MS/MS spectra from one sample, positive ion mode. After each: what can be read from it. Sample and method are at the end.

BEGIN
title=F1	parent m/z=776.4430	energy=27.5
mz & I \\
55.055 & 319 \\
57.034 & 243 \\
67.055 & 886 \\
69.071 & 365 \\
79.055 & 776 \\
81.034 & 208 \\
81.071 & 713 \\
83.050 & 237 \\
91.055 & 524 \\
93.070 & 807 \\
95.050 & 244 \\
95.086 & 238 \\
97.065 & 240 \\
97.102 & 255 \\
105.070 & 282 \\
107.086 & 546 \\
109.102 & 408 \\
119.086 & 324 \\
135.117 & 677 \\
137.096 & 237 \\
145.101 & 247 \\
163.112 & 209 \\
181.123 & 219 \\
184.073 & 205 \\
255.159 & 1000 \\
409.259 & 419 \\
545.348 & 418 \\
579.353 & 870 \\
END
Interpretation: Low-mass fragments fit 163.112 C11H15O+, 145.101 C11H13+, 137.096 C9H13O+, 135.117 C10H15+, 119.086 C9H11+, 109.102 C8H13+, 107.086 C8H11+, 105.070 C8H9+, 97.102 C7H13+, 97.065 C6H9O+, 95.086 C7H11+, 95.050 C6H7O+, 93.070 C7H9+, 91.055 C7H7+, 81.071 C6H9+, 81.034 C5H5O+, 79.055 C6H7+. Often a marker: 91.055 (benzyl or tropylium); isomers are possible.

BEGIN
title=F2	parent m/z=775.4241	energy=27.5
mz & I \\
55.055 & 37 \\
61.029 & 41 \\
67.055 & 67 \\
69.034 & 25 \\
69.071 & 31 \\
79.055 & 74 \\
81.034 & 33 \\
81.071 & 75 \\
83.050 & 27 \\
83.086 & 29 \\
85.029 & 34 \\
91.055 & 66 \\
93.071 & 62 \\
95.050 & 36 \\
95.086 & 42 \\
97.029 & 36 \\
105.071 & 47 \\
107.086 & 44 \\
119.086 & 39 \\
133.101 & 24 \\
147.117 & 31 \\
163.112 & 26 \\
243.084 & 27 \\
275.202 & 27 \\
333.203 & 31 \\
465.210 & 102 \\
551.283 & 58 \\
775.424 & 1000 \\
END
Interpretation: Low-mass fragments fit 163.112 C11H15O+, 147.117 C11H15+, 133.101 C10H13+, 119.086 C9H11+, 107.086 C8H11+, 105.071 C8H9+, 97.029 C5H5O2+, 95.086 C7H11+, 95.050 C6H7O+, 93.071 C7H9+, 91.055 C7H7+, 85.029 C4H5O2+, 83.086 C6H11+, 81.034 C5H5O+. Often a marker: 91.055 (benzyl or tropylium); isomers are possible.

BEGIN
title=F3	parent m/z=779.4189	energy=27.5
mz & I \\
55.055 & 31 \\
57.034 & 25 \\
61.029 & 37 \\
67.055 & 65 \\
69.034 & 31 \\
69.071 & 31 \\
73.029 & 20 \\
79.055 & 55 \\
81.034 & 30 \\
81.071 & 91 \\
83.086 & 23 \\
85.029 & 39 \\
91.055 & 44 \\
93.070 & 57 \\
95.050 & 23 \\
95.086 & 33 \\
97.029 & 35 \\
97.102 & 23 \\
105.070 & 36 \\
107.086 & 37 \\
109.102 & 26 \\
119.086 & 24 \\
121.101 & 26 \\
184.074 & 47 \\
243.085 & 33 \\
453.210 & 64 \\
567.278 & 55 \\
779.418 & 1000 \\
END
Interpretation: Low-mass fragments fit 121.101 C9H13+, 119.086 C9H11+, 109.102 C8H13+, 107.086 C8H11+, 105.070 C8H9+, 97.102 C7H13+, 97.029 C5H5O2+, 95.086 C7H11+, 95.050 C6H7O+, 93.070 C7H9+, 91.055 C7H7+, 85.029 C4H5O2+, 83.086 C6H11+, 81.071 C6H9+. Often a marker: 91.055 (benzyl or tropylium); isomers are possible.

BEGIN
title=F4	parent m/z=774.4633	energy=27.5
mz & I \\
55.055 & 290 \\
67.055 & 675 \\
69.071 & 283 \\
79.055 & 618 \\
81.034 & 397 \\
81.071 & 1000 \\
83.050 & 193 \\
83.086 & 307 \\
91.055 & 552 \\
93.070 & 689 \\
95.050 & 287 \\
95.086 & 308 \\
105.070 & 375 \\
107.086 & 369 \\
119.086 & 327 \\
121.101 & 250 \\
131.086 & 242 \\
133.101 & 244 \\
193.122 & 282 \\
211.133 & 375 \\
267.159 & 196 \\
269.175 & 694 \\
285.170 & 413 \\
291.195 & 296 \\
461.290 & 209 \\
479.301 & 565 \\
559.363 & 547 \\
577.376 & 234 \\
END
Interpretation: Likely formula C39H64O14 ([M+NH4]+, ion C39H68NO14+). Confidence 0.80.
Peaks:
55.055 = C4H7+
67.055 = C5H7+
69.071 = C5H9+
79.055 = C6H7+
81.034 = C5H5O+
81.071 = C6H9+
83.050 = C5H7O+
83.086 = C6H11+
91.055 = C7H7+
93.070 = C7H9+
95.050 = C6H7O+
95.086 = C7H11+
105.070 = C8H9+
107.086 = C8H11+
119.086 = C9H11+
121.101 = C9H13+
131.086 = C10H11+
133.101 = C10H13+
193.122 = C12H17O2+
211.133 = C12H19O3+
267.159 = C15H23O4+
269.175 = C15H25O4+
285.170 = C15H25O5+
291.195 = C18H27O3+
461.290 = C27H41O6+
479.301 = C27H43O7+
577.376 = C33H53O8+

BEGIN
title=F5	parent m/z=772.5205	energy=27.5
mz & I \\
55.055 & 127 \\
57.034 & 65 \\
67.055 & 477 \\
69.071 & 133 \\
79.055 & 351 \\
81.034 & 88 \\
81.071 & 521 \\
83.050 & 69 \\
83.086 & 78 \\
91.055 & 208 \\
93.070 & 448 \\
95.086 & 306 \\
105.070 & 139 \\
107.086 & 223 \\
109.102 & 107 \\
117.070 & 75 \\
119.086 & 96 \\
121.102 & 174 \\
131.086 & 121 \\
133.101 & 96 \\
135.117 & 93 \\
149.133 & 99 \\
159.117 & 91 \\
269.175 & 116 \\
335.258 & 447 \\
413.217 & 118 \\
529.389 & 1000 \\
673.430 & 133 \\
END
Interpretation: Best ion formula, uncertain: C41H74NO12+. Confidence 0.59.
Peaks:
55.055 = C4H7+
57.034 = C3H5O+
67.055 = C5H7+
69.071 = C5H9+
79.055 = C6H7+
81.034 = C5H5O+
81.071 = C6H9+
83.050 = C5H7O+
83.086 = C6H11+
91.055 = C7H7+
93.070 = C7H9+
95.086 = C7H11+
105.070 = C8H9+
107.086 = C8H11+
109.102 = C8H13+
117.070 = C9H9+
119.086 = C9H11+
121.102 = C9H13+
131.086 = C10H11+
133.101 = C10H13+
135.117 = C10H15+
149.133 = C11H17+
159.117 = C12H15+
269.175 = C15H25O4+
335.258 = C21H35O3+
413.217 = C21H33O8+

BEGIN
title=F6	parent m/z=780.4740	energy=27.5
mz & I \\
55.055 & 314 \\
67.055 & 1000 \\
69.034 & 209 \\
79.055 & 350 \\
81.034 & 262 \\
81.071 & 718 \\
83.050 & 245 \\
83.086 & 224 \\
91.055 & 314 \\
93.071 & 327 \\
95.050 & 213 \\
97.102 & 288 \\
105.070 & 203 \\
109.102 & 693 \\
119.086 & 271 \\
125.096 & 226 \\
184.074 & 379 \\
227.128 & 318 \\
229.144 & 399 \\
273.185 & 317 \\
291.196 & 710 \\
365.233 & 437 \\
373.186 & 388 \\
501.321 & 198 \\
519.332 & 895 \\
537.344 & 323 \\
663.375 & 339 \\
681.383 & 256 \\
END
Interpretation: Low-mass fragments fit 125.096 C8H13O+, 119.086 C9H11+, 109.102 C8H13+, 105.070 C8H9+, 97.102 C7H13+, 95.050 C6H7O+, 93.071 C7H9+, 91.055 C7H7+, 83.086 C6H11+. Often a marker: 91.055 (benzyl or tropylium); isomers are possible.

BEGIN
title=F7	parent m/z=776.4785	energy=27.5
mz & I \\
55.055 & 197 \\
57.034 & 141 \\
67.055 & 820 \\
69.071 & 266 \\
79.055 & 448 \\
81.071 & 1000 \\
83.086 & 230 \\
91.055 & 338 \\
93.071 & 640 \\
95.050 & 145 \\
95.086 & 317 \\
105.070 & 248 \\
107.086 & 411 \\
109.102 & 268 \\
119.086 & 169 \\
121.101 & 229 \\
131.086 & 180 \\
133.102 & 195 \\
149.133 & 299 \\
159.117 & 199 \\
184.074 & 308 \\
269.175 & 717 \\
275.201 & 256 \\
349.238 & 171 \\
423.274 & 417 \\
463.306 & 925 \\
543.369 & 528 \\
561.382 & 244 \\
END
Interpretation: Low-mass fragments fit 159.117 C12H15+, 149.133 C11H17+, 133.102 C10H13+, 131.086 C10H11+, 121.101 C9H13+, 119.086 C9H11+, 109.102 C8H13+, 107.086 C8H11+, 105.070 C8H9+, 95.086 C7H11+, 95.050 C6H7O+, 93.071 C7H9+, 91.055 C7H7+. Often a marker: 91.055 (benzyl or tropylium); isomers are possible.

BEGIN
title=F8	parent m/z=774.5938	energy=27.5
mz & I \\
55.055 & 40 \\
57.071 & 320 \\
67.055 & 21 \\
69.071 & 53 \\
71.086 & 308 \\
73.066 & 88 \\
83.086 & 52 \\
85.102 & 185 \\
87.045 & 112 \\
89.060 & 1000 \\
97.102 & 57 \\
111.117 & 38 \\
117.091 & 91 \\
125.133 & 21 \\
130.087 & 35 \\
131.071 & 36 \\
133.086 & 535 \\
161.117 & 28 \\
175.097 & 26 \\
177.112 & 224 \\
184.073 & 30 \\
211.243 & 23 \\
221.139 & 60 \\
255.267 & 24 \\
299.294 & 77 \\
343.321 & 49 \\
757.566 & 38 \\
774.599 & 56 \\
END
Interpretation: Likely formula C39H80O13 ([M+NH4]+, ion C39H84NO13+). Confidence 0.78.
Candidates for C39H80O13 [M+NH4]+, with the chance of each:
CCCCCCCCCCCCCCCOCCOCCOCCOCCOCCOCCOCCOCCOCCOCCOCCOCCO (0.08)
CCCCCCCCCCCCCOCC(C)OCC(C)OCCOCCOCCOCCOCCOCCOCCOCCOCCOCCO (in silico) (0.03)
CCCCCCCCCCCCOCC(C)OCC(C)OCC(C)OCCOCCOCCOCCOCCOCCOCCOCCOCCO (in silico) (0.03)
none of these (0.86)
Peaks:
55.055 = C4H7+
57.071 = C4H9+
69.071 = C5H9+
71.086 = C5H11+
73.066 = C4H9O+
83.086 = C6H11+
85.102 = C6H13+
87.045 = C4H7O2+
89.060 = C4H9O2+
97.102 = C7H13+
117.091 = C6H13O2+
133.086 = C6H13O3+
177.112 = C8H17O4+
221.139 = C10H21O5+
299.294 = C19H39O2+
343.321 = C21H43O3+
774.599 = C39H84NO13+ precursor

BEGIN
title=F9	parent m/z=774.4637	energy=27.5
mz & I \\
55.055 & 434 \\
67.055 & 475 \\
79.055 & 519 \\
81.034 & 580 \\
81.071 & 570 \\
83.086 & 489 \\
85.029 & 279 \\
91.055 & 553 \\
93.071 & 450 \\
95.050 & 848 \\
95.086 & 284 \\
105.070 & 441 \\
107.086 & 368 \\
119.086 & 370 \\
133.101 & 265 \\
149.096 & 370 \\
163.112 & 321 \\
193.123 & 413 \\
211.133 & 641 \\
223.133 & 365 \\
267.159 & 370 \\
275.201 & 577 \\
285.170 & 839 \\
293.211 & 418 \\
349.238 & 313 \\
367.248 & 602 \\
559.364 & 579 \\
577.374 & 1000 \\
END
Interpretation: Likely formula C39H64O14 ([M+NH4]+, ion C39H68NO14+). Confidence 0.78.
Peaks:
55.055 = C4H7+
67.055 = C5H7+
79.055 = C6H7+
81.034 = C5H5O+
81.071 = C6H9+
83.086 = C6H11+
85.029 = C4H5O2+
91.055 = C7H7+
93.071 = C7H9+
95.050 = C6H7O+
95.086 = C7H11+
105.070 = C8H9+
107.086 = C8H11+
119.086 = C9H11+
133.101 = C10H13+
149.096 = C10H13O+
163.112 = C11H15O+
193.123 = C12H17O2+
211.133 = C12H19O3+
223.133 = C13H19O3+
267.159 = C15H23O4+
275.201 = C18H27O2+
285.170 = C15H25O5+
293.211 = C18H29O3+
349.238 = C21H33O4+
367.248 = C21H35O5+
577.374 = C33H53O8+

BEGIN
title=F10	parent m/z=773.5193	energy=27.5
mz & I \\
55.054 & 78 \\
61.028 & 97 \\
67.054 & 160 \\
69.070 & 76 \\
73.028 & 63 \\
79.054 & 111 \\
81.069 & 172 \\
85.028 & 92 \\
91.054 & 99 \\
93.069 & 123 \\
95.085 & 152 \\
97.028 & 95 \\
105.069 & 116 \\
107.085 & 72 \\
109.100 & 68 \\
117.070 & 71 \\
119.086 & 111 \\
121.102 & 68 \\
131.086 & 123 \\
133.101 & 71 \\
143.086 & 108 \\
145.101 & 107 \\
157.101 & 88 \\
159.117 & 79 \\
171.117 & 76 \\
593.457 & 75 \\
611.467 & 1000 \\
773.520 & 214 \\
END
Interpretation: Losses from the precursor: C6H10O5 to 611.467. Low-mass fragments fit 171.117 C13H15+, 159.117 C12H15+, 157.101 C12H13+, 145.101 C11H13+, 143.086 C11H11+, 133.101 C10H13+, 131.086 C10H11+, 121.102 C9H13+, 119.086 C9H11+, 117.070 C9H9+, 73.028 C3H5O2+, 69.070 C5H9+, 67.054 C5H7+, 61.028 C2H5O2+, 55.054 C4H7+.

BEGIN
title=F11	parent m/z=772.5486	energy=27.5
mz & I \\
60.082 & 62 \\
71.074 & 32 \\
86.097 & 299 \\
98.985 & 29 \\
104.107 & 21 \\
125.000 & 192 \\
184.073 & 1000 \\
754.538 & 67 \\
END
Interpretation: Likely the lipid PC 34:3;O (C42H78NO9P, [M+H]+). Confidence 0.87.
Peaks:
60.082 = C3H10N+
86.097 = C5H12N+
125.000 = C2H6O4P+
184.073 = C5H15NO4P+
754.538 = C42H77NO8P+

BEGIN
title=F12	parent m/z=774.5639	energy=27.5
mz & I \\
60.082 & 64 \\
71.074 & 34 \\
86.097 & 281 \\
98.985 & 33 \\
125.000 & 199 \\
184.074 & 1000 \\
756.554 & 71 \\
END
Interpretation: Likely formula C42H80NO9P ([M+H]+, ion C42H81NO9P+). Likely class: Glycerophospholipids. Confidence 0.88.
Peaks:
60.082 = C3H10N+
86.097 = C5H12N+
125.000 = C2H6O4P+
184.074 = C5H15NO4P+
756.554 = C42H79NO8P+

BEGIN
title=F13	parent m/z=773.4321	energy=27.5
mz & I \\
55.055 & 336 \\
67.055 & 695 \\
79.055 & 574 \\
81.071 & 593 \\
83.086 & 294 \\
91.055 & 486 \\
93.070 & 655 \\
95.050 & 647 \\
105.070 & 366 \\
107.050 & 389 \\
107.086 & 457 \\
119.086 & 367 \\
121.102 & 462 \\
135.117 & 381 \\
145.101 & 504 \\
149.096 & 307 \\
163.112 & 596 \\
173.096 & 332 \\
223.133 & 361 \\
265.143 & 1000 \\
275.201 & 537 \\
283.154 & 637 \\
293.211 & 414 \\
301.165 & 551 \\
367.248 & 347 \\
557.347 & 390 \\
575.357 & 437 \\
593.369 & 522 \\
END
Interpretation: Best ion formula, uncertain: C39H65O15+. Confidence 0.58.
Peaks:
55.055 = C4H7+
67.055 = C5H7+
79.055 = C6H7+
81.071 = C6H9+
83.086 = C6H11+
91.055 = C7H7+
93.070 = C7H9+
95.050 = C6H7O+
105.070 = C8H9+
107.050 = C7H7O+
107.086 = C8H11+
119.086 = C9H11+
121.102 = C9H13+
135.117 = C10H15+
145.101 = C11H13+
149.096 = C10H13O+
163.112 = C11H15O+
173.096 = C12H13O+
223.133 = C13H19O3+
265.143 = C15H21O4+
275.201 = C18H27O2+
283.154 = C15H23O5+
301.165 = C15H25O6+
367.248 = C21H35O5+
593.369 = C33H53O9+

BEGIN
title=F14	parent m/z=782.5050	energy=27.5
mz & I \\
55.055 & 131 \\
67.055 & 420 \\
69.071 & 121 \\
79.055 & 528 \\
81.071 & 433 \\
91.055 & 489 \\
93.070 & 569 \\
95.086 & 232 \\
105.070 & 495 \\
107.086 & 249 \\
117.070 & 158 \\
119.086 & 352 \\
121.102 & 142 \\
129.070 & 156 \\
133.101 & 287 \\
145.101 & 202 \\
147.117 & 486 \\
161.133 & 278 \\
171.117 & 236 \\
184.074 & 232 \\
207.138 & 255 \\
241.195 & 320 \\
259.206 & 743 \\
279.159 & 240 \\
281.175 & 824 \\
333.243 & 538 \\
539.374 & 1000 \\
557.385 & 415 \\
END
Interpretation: Low-mass fragments fit 171.117 C13H15+, 161.133 C12H17+, 147.117 C11H15+, 145.101 C11H13+, 133.101 C10H13+, 129.070 C10H9+, 121.102 C9H13+, 119.086 C9H11+, 117.070 C9H9+, 107.086 C8H11+, 105.070 C8H9+, 95.086 C7H11+, 93.070 C7H9+, 91.055 C7H7+, 81.071 C6H9+. Often a marker: 91.055 (benzyl or tropylium); isomers are possible.

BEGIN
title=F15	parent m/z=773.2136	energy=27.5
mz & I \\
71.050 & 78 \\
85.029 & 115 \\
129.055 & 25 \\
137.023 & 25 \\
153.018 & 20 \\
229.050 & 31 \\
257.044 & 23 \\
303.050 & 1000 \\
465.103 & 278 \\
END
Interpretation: Likely formula C33H40O21 ([M+H]+, ion C33H41O21+). Likely class: Flavonoids. Confidence 1.00.
Candidates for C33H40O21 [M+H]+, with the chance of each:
CC1OC(OC2C(Oc3c(-c4ccc(O)c(O)c4)oc4cc(OC5OC(CO)C(O)C(O)C5O)cc(O)c4c3=O)OC(CO)C(O)C2O)C(O)C(O)C1O (0.08)
CC1OC(OCC2OC(Oc3c(-c4ccc(O)cc4)oc4cc(O)c(OC5OC(CO)C(O)C(O)C5O)c(O)c4c3=O)C(O)C(O)C2O)C(O)C(O)C1O (0.04)
CC1OC(OCC2OC(Oc3cc(O)c4c(=O)c(OC5OC(CO)C(O)C(O)C5O)c(-c5ccc(O)c(O)c5)oc4c3)C(O)C(O)C2O)C(O)C(O)C1O (0.03)
none of these (0.85)
Peaks:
71.050 = C4H7O+
85.029 = C4H5O2+
303.050 = C15H11O7+
465.103 = C21H21O12+

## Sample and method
Species named by the depositors: Begonia cucullata
Acquired on: Q Exactive
Dataset: Reference metabolome of Begonia cucullata, several tissues, redundant spectra removed
